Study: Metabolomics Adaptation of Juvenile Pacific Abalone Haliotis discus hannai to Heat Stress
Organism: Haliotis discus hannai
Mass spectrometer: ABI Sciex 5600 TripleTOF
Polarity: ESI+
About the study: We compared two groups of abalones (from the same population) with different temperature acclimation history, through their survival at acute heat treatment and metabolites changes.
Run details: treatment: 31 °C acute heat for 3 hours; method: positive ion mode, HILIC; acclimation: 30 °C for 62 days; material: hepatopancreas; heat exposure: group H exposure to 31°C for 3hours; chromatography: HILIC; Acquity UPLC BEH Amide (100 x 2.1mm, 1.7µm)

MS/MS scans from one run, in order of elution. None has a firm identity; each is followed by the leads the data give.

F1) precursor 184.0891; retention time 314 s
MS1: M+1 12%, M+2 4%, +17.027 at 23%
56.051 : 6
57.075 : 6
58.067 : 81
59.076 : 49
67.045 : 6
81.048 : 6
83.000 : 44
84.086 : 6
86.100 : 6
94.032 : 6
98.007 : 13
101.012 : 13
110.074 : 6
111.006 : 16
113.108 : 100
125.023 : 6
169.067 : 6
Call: By mass alone: 58.067 C3H8N+, 56.051 C3H6N+.

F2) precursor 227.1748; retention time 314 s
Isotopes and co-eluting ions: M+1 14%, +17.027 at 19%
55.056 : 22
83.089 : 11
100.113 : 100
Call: By mass alone: 100.113 C6H14N+. Candidate ion formulas, none certain: C12H23N2O2+ (score 0.34, explains 49%).

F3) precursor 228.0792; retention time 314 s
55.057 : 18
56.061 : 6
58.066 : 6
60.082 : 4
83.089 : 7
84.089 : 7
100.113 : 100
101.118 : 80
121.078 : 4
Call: Ion formula probably C9H14N3O2S+. Another ion of the same compound would help confirm this.
Peaks: m/z 58.066 C3H8N+ | m/z 60.082 C3H10N+ | m/z 100.113 C6H14N+ | m/z 121.078 C7H9N2+

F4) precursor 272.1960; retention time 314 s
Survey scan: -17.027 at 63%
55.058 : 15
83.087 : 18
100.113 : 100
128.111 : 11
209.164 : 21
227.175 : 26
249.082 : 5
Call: C13H26N3O3+; most likely C13H25N3O3 as [M+H]+. No structure assigned. This scan alone may not settle the call.
Peaks: m/z 83.087 C6H11+ | m/z 100.113 C6H14N+

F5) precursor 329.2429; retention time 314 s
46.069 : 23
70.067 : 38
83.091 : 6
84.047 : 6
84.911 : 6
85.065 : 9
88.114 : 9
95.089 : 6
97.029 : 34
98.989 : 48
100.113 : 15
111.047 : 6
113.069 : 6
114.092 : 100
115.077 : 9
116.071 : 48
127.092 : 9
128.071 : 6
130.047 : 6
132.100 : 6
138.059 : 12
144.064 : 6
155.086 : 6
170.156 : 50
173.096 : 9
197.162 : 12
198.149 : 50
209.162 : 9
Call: Ion formula probably C17H33N2O4+. This spectrum alone may not be enough to confirm it.
Peaks: m/z 70.067 C4H8N+ | m/z 85.065 C5H9O+ | m/z 97.029 C5H5O2+ | m/z 100.113 C6H14N+ | m/z 114.092 C6H12NO+ | m/z 115.077 C6H11O2+ | m/z 116.071 C5H10NO2+ | m/z 128.071 C6H10NO2+ | m/z 155.086 C12H11+ | m/z 170.156 C10H20NO+ | m/z 173.096 C12H13O+ | m/z 198.149 C11H20NO2+

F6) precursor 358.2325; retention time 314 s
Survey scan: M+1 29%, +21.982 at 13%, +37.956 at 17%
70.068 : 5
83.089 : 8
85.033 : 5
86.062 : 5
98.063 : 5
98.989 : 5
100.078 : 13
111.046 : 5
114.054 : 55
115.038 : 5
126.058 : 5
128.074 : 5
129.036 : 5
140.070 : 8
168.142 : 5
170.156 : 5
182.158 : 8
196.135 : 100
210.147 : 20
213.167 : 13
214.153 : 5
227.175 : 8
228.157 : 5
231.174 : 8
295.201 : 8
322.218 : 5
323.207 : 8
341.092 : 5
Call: C17H32N3O5+; most likely C17H31N3O5 as [M+H]+. No structure assigned. This scan alone may not settle the call.
Peaks: m/z 86.062 C4H8NO+ | m/z 111.046 C6H7O2+ | m/z 114.054 C5H8NO2+ | m/z 170.156 C10H20NO+ | m/z 196.135 C11H18NO2+ | m/z 210.147 C7H20N3O4+ | m/z 213.167 C16H21+ | m/z 322.218 C17H28N3O3+ loss of 2 H2O

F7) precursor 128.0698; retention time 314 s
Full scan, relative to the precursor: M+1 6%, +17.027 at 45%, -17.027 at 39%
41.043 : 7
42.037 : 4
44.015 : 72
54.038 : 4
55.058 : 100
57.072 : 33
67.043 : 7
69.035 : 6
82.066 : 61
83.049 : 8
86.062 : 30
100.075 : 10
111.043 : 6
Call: C6H10NO2+; most likely C6H9NO2 as [M+H]+. No structure assigned.
Peaks: m/z 44.015 CH2NO+ loss of C5H8O | m/z 69.035 C4H5O+ loss of C2H5NO | m/z 82.066 C5H8N+ loss of CH2O2 | m/z 83.049 C5H7O+ loss of CH3NO | m/z 86.062 C4H8NO+ loss of C2H2O | m/z 100.075 C5H10NO+ loss of CO

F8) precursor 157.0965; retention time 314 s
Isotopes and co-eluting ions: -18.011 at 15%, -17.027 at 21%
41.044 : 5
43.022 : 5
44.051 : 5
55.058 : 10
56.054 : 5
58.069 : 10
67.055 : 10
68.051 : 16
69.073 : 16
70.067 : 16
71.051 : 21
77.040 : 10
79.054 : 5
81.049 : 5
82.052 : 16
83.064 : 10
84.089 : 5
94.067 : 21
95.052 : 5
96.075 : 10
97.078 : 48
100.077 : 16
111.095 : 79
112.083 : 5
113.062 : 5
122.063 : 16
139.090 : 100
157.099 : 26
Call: Ion formula probably C7H13N2O2+.

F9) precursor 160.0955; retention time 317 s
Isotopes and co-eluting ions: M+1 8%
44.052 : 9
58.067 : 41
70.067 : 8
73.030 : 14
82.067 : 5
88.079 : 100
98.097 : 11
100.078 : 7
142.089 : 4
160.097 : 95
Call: C7H14NO3+; most likely C7H13NO3 as [M+H]+. No structure assigned.

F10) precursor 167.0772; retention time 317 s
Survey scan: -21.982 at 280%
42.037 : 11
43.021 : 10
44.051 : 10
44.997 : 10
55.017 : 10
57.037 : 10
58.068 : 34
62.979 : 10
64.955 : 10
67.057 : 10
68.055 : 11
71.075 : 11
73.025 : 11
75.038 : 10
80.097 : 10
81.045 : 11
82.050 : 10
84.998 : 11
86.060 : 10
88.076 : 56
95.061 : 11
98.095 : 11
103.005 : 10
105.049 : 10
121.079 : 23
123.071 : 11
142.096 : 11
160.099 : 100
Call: Ion formula probably C6H12N2NaO2+. Another ion of the same compound would help confirm this. Much of the strong signal is not assigned to this ion.

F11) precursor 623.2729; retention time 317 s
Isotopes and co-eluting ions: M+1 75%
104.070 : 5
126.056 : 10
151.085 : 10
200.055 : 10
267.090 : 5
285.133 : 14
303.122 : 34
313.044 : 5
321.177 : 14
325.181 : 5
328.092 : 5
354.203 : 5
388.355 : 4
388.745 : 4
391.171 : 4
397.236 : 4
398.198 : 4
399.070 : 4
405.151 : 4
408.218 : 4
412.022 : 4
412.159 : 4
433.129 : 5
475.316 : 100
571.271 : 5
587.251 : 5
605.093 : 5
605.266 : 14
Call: Neutral losses: H2O to 605.266. Candidate ion formulas, none certain: C34H40FN2O8+ (score 0.79, explains 93%); C37H39N2O7+ (score 0.15, explains 90%). The first would be C34H39FN2O8 as [M+H]+. Assuming C34H40FN2O8+: peaks explained: 605.266 C34H38FN2O7+, 321.177 C21H22FN2+, 104.070 C4H10NO2+.

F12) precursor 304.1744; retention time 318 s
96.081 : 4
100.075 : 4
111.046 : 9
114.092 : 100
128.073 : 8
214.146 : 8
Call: Ion formula probably C14H26NO6+. This spectrum alone may not be enough to confirm it.
Peaks: m/z 96.081 C6H10N+ | m/z 100.075 C5H10NO+ | m/z 111.046 C6H7O2+ | m/z 114.092 C6H12NO+ | m/z 128.073 C6H10NO2+ | m/z 214.146 C11H20NO3+ loss of C3H6O3

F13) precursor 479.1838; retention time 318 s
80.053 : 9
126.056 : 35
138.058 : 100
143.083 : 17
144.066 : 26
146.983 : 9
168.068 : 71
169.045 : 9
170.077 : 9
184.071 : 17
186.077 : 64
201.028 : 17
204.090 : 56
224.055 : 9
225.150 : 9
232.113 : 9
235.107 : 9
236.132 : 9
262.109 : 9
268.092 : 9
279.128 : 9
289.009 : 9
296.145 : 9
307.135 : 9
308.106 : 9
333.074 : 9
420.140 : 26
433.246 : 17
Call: Ion formula C19H31N2O12+; adduct and structure open.
Peaks: m/z 126.056 C6H8NO2+ | m/z 143.083 C6H11N2O2+ | m/z 144.066 C6H10NO3+ | m/z 168.068 C8H10NO3+ | m/z 169.045 C3H9N2O6+ | m/z 186.077 C8H12NO4+ | m/z 204.090 C8H14NO5+ | m/z 225.150 C13H21O3+ | m/z 232.113 C17H14N+ | m/z 236.132 C13H18NO3+ | m/z 262.109 C14H16NO4+

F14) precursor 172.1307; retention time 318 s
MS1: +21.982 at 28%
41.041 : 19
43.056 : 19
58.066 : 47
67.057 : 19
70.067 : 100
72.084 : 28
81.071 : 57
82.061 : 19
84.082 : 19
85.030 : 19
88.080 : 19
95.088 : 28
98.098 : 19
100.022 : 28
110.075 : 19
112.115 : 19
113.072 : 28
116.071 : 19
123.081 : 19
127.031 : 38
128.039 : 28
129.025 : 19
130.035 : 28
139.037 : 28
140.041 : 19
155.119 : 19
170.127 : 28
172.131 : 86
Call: Unknown.

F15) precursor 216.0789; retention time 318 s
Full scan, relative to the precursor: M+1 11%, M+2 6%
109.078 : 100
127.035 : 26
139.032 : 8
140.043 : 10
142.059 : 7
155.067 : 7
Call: C8H14N3O2S+; most likely C8H13N3O2S as [M+H]+. No structure assigned. Class: Carboxylic acids and derivatives.
Possible structures for C8H13N3O2S [M+H]+ (probability): CSc1ncn(C)c1CC(N)C(=O)O (in silico), p=15% | CSc1ncc(CC(N)C(=O)O)n1C, p=6% | CSc1c(CC(N)C(=O)O)ncn1C (in silico), p=3% | something else, p=76%
Peaks: m/z 109.078 C6H9N2+ | m/z 127.035 C5H7N2S+ loss of C3H7NO2 | m/z 139.032 C6H7N2S+ loss of C2H7NO2

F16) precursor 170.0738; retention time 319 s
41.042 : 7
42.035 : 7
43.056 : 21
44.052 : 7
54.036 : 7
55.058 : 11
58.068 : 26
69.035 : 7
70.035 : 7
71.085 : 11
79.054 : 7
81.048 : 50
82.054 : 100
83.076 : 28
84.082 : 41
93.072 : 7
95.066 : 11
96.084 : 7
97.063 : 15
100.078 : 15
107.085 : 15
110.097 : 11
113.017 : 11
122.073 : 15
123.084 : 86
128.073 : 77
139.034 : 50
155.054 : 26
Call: Ion formula probably C7H12N3S+. This spectrum alone may not be enough to confirm it.

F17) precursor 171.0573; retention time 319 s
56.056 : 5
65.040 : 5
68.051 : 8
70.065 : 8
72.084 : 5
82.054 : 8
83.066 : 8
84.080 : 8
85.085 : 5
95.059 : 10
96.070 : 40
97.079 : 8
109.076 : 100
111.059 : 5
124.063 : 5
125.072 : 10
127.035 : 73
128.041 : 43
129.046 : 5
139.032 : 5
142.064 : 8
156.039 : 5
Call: By mass alone: 84.080 C5H10N+, 70.065 C4H8N+, 65.040 C5H5+. Candidate ion formulas, none certain: C7H11N2OS+ (score 0.49, explains 69%).

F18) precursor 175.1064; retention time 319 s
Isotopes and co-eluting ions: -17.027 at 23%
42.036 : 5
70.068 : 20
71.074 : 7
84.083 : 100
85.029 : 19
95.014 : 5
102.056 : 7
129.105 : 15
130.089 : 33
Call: C7H15N2O3+; most likely C7H14N2O3 as [M+H]+. No structure assigned. Class: Carboxylic acids and derivatives.
Peaks: m/z 84.083 C5H10N+ loss of C2H5NO3 | m/z 85.029 C4H5O2+ loss of C3H10N2O | m/z 95.014 C5H3O2+ loss of C2H12N2O | m/z 102.056 C4H8NO2+ loss of C3H7NO

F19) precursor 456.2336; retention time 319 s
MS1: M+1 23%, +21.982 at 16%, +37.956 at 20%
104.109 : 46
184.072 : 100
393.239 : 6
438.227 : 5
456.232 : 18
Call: C19H39NO9P+; most likely C19H38NO9P as [M+H]+. No structure assigned.
